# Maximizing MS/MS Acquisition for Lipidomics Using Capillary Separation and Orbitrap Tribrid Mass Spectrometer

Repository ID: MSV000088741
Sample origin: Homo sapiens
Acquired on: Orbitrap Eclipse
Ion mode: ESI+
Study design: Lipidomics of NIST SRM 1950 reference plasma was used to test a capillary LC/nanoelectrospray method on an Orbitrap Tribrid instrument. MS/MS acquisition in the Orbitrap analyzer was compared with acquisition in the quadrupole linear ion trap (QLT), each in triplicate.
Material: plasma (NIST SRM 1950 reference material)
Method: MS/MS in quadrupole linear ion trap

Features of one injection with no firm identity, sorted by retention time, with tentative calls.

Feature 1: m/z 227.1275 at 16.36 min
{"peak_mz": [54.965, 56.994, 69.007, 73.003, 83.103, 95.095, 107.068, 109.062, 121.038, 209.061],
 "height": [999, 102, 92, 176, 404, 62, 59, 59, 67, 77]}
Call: The ion is C12H19O4+. This scan alone may not settle the call. Some main peaks are unassigned, so the spectrum may be mixed.

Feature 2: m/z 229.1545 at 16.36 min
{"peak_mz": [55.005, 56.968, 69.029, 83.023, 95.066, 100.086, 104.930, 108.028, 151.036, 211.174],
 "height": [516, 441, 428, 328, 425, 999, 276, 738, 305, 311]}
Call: Ion formula probably C11H21N2O3+. This scan alone may not settle the call.

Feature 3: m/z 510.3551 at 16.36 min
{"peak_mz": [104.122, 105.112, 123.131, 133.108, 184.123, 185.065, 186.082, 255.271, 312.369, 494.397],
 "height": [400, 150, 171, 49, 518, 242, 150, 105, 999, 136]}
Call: Ion formula probably C25H53NO7P+.

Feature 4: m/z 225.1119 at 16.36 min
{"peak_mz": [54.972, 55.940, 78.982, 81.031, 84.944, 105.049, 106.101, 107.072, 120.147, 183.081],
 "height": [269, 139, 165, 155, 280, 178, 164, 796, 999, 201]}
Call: The ion is C12H17O4+. This scan alone may not settle the call. Some main peaks are unassigned, so the spectrum may be mixed.

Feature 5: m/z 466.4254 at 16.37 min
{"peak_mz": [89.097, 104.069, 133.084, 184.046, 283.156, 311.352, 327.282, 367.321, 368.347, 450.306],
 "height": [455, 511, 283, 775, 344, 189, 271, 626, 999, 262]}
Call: The ion is C29H56NO3+. This scan alone may not settle the call. Some main peaks are unassigned, so the spectrum may be mixed.

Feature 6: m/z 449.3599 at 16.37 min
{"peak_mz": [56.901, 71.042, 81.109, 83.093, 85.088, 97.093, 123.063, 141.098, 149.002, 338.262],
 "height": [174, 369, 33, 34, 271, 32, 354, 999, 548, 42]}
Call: The ion is C26H50NaO4+. Another ion of the same compound would help confirm this. Some main peaks are unassigned, so the spectrum may be mixed.

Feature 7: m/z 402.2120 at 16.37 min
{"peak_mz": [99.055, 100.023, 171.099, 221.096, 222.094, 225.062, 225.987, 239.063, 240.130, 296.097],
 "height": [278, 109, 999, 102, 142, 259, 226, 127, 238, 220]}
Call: Reads as siloxane background ion. This scan alone may not settle the call.

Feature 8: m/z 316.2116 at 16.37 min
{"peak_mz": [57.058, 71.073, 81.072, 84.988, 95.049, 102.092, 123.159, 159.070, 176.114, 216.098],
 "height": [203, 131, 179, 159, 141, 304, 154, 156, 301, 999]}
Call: Ion formula probably C16H30NO5+.
Assigned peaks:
- 102.092 C5H12NO+
- 95.049 C6H7O+

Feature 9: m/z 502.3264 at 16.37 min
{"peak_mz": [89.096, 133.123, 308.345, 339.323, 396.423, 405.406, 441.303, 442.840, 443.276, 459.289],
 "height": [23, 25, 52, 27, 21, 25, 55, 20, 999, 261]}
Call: C24H50NNaO6P+; most likely C24H50NO6P as [M+Na]+. No structure assigned. Likely class: Glycerophospholipids. Another ion of the same compound would help confirm this.

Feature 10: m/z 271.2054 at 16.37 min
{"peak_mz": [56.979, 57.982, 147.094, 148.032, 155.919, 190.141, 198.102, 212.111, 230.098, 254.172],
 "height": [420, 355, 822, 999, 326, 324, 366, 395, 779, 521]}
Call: The ion is C19H27O+. This scan alone may not settle the call. Some main peaks are unassigned, so the spectrum may be mixed.

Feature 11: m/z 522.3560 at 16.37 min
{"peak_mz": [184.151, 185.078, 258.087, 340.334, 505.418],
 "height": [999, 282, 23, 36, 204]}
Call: Ion formula probably C26H53NO7P+. Some main peaks are unassigned, so the spectrum may be mixed.

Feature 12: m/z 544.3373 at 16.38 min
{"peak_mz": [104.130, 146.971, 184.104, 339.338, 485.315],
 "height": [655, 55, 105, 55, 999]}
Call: The ion is C26H52NNaO7P+. This scan alone may not settle the call. Some main peaks are unassigned, so the spectrum may be mixed.

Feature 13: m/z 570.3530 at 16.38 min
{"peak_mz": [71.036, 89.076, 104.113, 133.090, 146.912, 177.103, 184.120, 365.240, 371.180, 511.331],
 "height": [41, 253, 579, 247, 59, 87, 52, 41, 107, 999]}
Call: Ion formula probably C28H54NNaO7P+. This scan alone may not settle the call. Some main peaks are unassigned, so the spectrum may be mixed.

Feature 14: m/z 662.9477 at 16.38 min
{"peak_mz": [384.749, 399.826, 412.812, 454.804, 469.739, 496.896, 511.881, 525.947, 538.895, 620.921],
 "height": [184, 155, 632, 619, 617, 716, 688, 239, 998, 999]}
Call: Reads as inorganic or metal-containing ion.

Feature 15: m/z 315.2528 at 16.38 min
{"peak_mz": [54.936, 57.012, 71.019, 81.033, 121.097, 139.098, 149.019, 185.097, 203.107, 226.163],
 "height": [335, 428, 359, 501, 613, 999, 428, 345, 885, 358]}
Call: The ion is C18H35O4+. This scan alone may not settle the call.

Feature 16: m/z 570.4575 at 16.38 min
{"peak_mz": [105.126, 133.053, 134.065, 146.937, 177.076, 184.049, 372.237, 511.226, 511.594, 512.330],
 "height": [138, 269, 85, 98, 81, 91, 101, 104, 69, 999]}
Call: Ion formula probably C29H64NO9+. This scan alone may not settle the call. Some main peaks are unassigned, so the spectrum may be mixed.

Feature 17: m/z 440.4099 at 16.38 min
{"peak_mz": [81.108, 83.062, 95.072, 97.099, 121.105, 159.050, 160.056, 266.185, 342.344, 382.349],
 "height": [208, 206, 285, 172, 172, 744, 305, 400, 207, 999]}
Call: The ion is C27H54NO3+. This scan alone may not settle the call. Some main peaks are unassigned, so the spectrum may be mixed.

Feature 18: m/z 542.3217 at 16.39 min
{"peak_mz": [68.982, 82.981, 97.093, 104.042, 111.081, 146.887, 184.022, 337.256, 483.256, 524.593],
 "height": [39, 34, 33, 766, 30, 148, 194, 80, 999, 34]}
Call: Ion formula probably C26H50NNaO7P+. Another ion of the same compound would help confirm this. Some main peaks are unassigned, so the spectrum may be mixed.

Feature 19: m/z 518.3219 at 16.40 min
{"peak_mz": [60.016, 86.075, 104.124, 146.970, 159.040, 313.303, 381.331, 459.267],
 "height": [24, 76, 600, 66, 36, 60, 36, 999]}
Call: The ion is C24H50NNaO7P+. This scan alone may not settle the call. Some main peaks are unassigned, so the spectrum may be mixed.

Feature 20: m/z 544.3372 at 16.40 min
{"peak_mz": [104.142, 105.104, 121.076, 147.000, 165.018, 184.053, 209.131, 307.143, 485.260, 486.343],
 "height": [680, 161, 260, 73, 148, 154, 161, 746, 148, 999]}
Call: The ion is C26H52NNaO7P+. This scan alone may not settle the call. Some main peaks are unassigned, so the spectrum may be mixed.

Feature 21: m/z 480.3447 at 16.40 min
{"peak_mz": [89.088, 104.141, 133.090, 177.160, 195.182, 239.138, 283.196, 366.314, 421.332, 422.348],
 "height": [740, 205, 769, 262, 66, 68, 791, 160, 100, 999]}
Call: The ion is C24H51NO6P+. This scan alone may not settle the call.

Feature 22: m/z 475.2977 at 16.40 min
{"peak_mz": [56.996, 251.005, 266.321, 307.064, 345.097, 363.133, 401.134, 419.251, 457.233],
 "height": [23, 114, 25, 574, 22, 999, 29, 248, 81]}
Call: The ion is C28H44O4P+. This scan alone may not settle the call. Some main peaks are unassigned, so the spectrum may be mixed.

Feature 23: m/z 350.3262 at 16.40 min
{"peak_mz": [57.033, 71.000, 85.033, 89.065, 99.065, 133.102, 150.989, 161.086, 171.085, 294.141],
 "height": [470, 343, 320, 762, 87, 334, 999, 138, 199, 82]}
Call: The ion is C19H44NO4+. This scan alone may not settle the call.

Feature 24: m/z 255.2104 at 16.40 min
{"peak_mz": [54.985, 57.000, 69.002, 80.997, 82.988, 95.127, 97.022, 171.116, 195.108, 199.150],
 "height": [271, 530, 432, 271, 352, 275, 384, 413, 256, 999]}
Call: Formula: undetermined. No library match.

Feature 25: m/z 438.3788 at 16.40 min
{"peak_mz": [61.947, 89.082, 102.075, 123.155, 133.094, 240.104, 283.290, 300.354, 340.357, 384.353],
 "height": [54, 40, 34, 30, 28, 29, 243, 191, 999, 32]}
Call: The ion is C23H52NO6+. Likely class: Organooxygen compounds. This scan alone may not settle the call.
Assigned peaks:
- 340.357 C22H46NO+ (CH6O5 lost)

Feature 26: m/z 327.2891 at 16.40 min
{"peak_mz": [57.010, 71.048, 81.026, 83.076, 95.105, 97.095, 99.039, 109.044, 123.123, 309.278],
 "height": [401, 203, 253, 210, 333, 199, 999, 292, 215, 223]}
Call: Losses from the precursor: H2O to 309.278. Formula: undetermined. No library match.

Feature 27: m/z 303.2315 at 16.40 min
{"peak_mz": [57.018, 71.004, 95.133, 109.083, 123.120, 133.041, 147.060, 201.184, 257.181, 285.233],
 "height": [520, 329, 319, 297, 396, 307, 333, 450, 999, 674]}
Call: Ion formula probably C20H31O2+. This scan alone may not settle the call. Some main peaks are unassigned, so the spectrum may be mixed.

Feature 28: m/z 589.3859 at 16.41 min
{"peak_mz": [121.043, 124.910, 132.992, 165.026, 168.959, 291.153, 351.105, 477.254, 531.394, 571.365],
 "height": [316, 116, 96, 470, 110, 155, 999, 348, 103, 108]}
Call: Ion formula probably C31H58O8P+. This scan alone may not settle the call.

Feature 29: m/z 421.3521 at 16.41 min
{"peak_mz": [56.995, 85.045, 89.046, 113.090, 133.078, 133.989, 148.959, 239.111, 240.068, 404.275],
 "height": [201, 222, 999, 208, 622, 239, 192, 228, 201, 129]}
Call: The ion is C23H49O6+. This scan alone may not settle the call. Some main peaks are unassigned, so the spectrum may be mixed.

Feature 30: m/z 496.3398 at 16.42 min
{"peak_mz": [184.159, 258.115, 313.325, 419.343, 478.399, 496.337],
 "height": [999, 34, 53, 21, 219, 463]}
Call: Ion formula probably C24H51NO7P+. Some main peaks are unassigned, so the spectrum may be mixed.

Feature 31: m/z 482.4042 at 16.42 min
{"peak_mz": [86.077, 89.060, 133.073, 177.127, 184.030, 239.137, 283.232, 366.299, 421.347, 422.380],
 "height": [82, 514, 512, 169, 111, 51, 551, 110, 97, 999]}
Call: Ion formula probably C25H56NO7+. This scan alone may not settle the call.

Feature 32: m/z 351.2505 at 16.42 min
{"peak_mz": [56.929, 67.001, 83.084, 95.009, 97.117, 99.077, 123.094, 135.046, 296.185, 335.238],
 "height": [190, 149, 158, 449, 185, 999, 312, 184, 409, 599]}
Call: The ion is C19H36NaO4+. Another ion of the same compound would help confirm this. Some main peaks are unassigned, so the spectrum may be mixed.

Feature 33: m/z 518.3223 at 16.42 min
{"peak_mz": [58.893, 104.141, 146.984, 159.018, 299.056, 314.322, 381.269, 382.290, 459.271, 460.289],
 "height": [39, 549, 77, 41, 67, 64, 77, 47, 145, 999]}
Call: Ion formula probably C24H50NNaO7P+.

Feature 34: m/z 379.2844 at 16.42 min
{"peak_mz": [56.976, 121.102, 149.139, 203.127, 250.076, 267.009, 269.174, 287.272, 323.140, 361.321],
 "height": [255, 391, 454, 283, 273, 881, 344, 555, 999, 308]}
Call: Ion formula probably C23H39O4+. Some main peaks are unassigned, so the spectrum may be mixed.
